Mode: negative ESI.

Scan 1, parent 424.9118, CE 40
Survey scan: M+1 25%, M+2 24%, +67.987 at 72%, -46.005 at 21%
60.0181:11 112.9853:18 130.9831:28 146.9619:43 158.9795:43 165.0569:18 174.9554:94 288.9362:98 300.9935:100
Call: Reads as inorganic or metal-containing ion. RT = 11.4 min

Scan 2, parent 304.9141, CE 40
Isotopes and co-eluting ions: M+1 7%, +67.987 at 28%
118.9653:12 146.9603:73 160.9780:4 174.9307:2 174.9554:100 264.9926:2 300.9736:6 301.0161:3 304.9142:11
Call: Reads as inorganic or metal-containing ion. RT = 11.4 min

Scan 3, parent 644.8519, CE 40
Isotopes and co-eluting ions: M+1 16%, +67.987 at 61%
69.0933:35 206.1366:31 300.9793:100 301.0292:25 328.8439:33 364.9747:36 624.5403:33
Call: Reads as inorganic or metal-containing ion. RT = 11.4 min

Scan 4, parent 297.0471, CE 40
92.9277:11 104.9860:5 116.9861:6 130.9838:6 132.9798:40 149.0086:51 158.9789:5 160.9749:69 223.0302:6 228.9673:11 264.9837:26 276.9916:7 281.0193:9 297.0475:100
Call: Reads as inorganic or metal-containing ion. This scan alone may not settle the call. The spectrum may be mixed. RT = 11.4 min

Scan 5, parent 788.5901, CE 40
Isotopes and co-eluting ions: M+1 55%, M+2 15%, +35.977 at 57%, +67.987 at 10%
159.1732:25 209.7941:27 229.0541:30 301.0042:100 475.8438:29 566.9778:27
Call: Ion formula probably C43H82NO11-. RT = 11.4 min

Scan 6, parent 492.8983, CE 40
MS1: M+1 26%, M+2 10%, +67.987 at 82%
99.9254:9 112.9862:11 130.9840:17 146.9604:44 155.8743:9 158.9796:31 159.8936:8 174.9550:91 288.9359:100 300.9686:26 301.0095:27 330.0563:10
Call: Reads as inorganic or metal-containing ion. RT = 11.4 min

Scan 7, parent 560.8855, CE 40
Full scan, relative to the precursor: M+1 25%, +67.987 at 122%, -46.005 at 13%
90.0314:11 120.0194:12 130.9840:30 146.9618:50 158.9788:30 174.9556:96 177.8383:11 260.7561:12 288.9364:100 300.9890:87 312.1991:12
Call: Reads as inorganic or metal-containing ion. RT = 11.4 min

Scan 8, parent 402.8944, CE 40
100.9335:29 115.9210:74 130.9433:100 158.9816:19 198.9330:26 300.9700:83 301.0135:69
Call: Reads as inorganic or metal-containing ion. The spectrum may be mixed. RT = 11.4 min

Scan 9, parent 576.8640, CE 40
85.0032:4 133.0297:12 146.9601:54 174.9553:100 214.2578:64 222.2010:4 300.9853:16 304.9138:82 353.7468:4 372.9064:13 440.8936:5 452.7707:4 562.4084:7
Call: Reads as inorganic or metal-containing ion. The spectrum may be mixed. RT = 11.4 min

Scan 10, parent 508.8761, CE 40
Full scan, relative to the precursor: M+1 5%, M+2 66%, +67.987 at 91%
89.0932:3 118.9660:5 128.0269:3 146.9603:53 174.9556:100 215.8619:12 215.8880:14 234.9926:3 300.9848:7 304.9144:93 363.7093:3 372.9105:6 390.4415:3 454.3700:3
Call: Reads as inorganic or metal-containing ion. RT = 11.4 min

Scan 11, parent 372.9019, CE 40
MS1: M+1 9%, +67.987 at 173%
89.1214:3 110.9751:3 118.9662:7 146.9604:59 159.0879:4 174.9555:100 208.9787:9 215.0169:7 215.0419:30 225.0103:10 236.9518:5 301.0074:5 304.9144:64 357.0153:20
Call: Reads as inorganic or metal-containing ion. RT = 11.4 min

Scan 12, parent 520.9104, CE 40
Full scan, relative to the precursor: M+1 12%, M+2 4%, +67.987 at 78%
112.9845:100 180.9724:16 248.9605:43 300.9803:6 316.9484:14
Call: Reads as inorganic or metal-containing ion. RT = 11.4 min

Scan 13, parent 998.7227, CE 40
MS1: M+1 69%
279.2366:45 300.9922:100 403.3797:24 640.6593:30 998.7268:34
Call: Likely formula C59H102NO9P ([M-H]-, ion C59H101NO9P-). RT = 11.4 min.
Possible structures for C59H102NO9P [M-H]- (probability): CCCCCC=CCC=CCC=CCC=CCCCC(=O)NCCOP(=O)(O)OCC(COC(=O)CCCCCCCC=CCC=CCCCCC)OC(=O)CCCCCCCC=CCCCCCC 16%; CCCCCC=CCC=CCC=CCC=CCCCC(=O)NCCOP(=O)(O)OCC(COC(=O)CCCCCCCC=CCC=CCCCCC)OC(=O)CCCCC=CCCCCCCCCC 7%; CCC=CCC=CCC=CCCCCCCCC(=O)NCCOP(=O)(O)OCC(COC(=O)CCCCCCCC=CC=CCCCCCC)OC(=O)CCCCCCCC=CC=CCCCCCC 4%; CCCCCC=CCC=CCC=CCC=CCCCC(=O)NCCOP(=O)(O)OCC(COC(=O)CCCCCCCC=CC=CCCCCCC)OC(=O)CCCCCCCC=CCCCCCC 3%; CCCCCC=CCC=CCC=CCCCCC(=O)NCCOP(=O)(O)OCC(COC(=O)CCCCCCCC=CC=CCCCCCC)OC(=O)CCCCCCCC=CC=CCCCCCC 3%; other 67%
Fragment ions: 403.3797: C27H49NO-•; 640.6593: C41H86NO3-

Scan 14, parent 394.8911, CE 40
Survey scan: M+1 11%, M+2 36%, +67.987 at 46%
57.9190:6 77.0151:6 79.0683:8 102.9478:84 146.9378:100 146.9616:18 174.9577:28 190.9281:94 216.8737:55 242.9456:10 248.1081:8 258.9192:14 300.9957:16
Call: Reads as inorganic or metal-containing ion. RT = 11.4 min

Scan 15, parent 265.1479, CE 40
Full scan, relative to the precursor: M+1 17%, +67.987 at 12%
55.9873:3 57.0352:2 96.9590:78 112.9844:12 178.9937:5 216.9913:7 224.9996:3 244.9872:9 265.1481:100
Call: Formula candidates: C12H25O4S-, score 0.17. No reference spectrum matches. RT = 11.4 min

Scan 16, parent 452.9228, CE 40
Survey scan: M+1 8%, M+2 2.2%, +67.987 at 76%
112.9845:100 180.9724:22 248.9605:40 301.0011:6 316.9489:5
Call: Reads as inorganic or metal-containing ion. RT = 11.4 min

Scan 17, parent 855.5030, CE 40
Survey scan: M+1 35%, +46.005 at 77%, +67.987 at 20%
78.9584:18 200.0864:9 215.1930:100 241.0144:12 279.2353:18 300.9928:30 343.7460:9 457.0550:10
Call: Ion formula probably C45H76O13P-. RT = 11.4 min

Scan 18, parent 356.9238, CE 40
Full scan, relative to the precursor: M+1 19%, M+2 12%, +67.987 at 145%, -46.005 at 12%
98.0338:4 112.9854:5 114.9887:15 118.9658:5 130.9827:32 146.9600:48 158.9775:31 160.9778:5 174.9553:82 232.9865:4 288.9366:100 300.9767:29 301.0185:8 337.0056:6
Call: Reads as inorganic or metal-containing ion. RT = 11.4 min

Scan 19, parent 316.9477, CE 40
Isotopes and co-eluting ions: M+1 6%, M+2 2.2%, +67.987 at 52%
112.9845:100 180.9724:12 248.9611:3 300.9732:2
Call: Probably not a sample metabolite as such: salt cluster ion, C5HO6F6Na2-. RT = 11.4 min

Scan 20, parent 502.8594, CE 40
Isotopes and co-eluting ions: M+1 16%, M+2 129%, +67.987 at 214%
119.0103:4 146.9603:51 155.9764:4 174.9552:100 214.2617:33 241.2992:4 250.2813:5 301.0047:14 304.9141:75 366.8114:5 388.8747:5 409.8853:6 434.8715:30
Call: Reads as inorganic or metal-containing ion. RT = 11.4 min

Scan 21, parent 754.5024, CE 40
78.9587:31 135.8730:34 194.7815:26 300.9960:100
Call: Ion formula probably C41H73NO9P-. The spectrum may be mixed. RT = 11.4 min

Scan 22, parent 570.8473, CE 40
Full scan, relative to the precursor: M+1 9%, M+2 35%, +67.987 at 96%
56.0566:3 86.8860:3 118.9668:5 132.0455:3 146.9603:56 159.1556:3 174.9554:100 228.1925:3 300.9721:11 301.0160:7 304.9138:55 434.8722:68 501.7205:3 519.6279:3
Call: Reads as inorganic or metal-containing ion. RT = 11.5 min

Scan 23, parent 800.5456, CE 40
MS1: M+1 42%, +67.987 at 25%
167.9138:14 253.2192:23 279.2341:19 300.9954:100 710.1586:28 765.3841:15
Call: Ion formula probably C43H79NO10P-. RT = 11.5 min

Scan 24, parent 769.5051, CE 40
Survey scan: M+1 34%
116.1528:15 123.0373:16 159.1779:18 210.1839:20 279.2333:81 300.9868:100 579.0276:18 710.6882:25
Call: Ion formula probably C42H74O10P-. Much of the strong signal is not assigned to this ion. RT = 11.5 min

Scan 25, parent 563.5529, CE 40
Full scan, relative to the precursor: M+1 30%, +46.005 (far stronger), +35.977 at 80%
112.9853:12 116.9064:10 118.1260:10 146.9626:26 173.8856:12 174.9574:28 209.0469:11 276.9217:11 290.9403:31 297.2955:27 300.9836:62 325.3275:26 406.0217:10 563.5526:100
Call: Reads as inorganic or metal-containing ion. RT = 11.5 min

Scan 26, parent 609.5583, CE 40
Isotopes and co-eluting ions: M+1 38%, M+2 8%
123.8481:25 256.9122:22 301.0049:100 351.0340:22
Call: Ion formula probably C37H73N2O4-. This scan alone may not settle the call. Much of the strong signal is not assigned to this ion. RT = 11.5 min

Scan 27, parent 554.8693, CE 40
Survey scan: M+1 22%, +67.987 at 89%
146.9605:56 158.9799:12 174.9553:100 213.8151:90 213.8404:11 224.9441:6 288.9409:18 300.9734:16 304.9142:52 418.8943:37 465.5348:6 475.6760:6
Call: Reads as inorganic or metal-containing ion. RT = 11.5 min

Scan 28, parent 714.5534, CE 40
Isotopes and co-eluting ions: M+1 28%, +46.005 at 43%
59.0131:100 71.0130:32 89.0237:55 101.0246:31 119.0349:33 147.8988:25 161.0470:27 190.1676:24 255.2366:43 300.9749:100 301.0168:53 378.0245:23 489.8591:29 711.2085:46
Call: Ion formula probably C40H76NO9-. This scan alone may not settle the call. RT = 11.5 min

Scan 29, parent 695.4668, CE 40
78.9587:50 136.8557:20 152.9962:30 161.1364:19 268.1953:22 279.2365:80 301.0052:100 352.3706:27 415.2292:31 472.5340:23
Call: Ion formula C39H68O8P-; adduct and structure open. This scan alone may not settle the call. The spectrum may be mixed. RT = 11.5 min

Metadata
Organism: Triticum aestivum
Instrument: Thermo Q Exactive HF-X Orbitrap
Sample metadata: extract: 80% methanol; method: negative polarity, C18; material: grain; strain: Zhengmai 7698; sample source: wheat grains; cultivar: ZM7698
Data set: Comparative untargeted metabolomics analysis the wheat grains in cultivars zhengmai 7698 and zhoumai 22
